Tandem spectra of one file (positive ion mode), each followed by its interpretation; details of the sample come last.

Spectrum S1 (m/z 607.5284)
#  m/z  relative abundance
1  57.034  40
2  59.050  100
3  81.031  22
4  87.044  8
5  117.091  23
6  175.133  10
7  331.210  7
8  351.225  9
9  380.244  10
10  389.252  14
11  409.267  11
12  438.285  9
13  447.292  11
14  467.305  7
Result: Fragments with one fitting formula: 117.091 C6H13O2+, 87.044 C4H7O2+, 59.050 C3H7O+. Formula: undetermined. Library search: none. Eluted at 10.2 min.

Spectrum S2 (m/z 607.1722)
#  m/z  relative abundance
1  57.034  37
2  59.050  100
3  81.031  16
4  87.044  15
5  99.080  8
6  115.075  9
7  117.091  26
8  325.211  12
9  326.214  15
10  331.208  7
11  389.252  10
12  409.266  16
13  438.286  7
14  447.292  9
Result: Fragments with one fitting formula: 117.091 C6H13O2+, 115.075 C6H11O2+, 99.080 C6H11O+, 87.044 C4H7O2+, 59.050 C3H7O+, 57.034 C3H5O+. Formula: undetermined. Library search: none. Eluted at 10.3 min.

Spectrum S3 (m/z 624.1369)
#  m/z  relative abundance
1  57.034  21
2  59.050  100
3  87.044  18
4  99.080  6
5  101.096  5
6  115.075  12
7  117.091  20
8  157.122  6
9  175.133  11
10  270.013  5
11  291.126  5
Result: Fragments with one fitting formula: 117.091 C6H13O2+, 115.075 C6H11O2+, 99.080 C6H11O+, 87.044 C4H7O2+, 59.050 C3H7O+, 57.034 C3H5O+. Candidate ion formulas, none certain: C27H30NO14S+, score 0.32. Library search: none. Eluted at 10.4 min.

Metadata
Source given for the study: environmental samples
MS platform: Q Exactive
Preparation in this study: Extraction in 7:3 MeOH:water (bulk) or 9:1 ethanol:water (swabs), Oasis HLB SPE, Vanquish UHPLC Kinetex C18, Q Exactive positive-mode DDA.
Sample: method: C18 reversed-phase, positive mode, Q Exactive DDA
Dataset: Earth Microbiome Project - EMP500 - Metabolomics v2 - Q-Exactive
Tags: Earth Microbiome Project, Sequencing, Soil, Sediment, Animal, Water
